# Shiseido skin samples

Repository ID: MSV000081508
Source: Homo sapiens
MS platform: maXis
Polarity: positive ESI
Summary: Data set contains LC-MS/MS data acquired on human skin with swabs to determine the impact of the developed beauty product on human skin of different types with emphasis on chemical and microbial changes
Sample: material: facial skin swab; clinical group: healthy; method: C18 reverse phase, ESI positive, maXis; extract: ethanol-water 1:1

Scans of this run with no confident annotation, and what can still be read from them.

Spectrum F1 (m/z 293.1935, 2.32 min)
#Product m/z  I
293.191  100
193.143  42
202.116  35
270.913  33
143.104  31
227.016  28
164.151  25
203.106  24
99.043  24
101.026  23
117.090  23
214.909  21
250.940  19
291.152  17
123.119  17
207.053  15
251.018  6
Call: Precursor loses C5H7NO3 to 164.151. Fragments with one fitting formula: 123.119 C9H15+. No confident formula. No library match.

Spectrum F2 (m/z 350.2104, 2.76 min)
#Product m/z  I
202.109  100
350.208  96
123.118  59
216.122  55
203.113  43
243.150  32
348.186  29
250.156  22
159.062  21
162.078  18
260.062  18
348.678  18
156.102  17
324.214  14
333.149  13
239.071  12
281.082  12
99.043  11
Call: Fragments with one fitting formula: 123.118 C9H15+. Tentative formulas, best first: C16H33NO5P+ 0.28. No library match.

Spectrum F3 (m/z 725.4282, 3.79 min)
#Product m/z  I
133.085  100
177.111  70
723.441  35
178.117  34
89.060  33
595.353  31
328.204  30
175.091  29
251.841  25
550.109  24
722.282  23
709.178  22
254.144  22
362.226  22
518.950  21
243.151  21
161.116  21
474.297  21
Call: Fragments with one fitting formula: 89.060 C4H9O2+. Possible markers: 89.060 (polyethylene glycol unit). No confident formula. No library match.

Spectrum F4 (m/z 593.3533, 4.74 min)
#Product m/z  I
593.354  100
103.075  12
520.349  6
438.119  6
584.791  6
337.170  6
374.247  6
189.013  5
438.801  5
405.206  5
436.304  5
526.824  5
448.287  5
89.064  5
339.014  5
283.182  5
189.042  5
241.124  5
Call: Composition C27H54NaO12+; not identified further. Another ion of the same compound would help confirm this.

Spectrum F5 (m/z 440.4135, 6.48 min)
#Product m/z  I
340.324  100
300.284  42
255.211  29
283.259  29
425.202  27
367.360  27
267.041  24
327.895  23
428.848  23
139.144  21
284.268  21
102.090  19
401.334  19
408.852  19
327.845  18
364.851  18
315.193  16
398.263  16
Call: Tentative formulas, best first: C27H54NO3+ 0.12. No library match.

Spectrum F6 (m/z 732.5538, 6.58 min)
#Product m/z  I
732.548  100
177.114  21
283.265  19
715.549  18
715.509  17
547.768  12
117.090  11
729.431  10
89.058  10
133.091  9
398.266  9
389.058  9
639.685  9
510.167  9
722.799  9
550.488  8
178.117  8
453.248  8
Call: Tentative composition C36H78NO13+. A better scan would help confirm this.

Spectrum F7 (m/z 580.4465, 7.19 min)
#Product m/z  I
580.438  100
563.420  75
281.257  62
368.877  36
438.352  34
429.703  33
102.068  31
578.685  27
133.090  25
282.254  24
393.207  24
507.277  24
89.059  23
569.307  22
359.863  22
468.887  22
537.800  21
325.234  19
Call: Precursor loses NH3 to 563.420. Fragments with one fitting formula: 89.059 C4H9O2+. Possible markers: 89.059 (polyethylene glycol unit). No confident formula. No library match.

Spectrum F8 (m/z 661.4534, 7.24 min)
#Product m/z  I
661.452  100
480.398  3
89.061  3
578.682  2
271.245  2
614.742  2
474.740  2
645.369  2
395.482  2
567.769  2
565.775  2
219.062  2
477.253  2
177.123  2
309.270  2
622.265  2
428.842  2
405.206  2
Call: Tentative composition C33H66NaO11+. Another ion of the same compound would help confirm this.

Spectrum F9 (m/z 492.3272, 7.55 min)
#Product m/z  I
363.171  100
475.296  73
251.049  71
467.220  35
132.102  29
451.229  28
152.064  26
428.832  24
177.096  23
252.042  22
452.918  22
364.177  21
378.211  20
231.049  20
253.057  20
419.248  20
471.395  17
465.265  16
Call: Tentative composition C28H47NO4P+. Another ion of the same compound would help confirm this.

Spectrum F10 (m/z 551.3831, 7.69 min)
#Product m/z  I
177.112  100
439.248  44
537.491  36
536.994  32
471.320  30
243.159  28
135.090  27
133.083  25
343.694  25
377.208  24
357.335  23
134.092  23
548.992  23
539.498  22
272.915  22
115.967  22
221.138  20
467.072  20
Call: No confident formula. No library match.
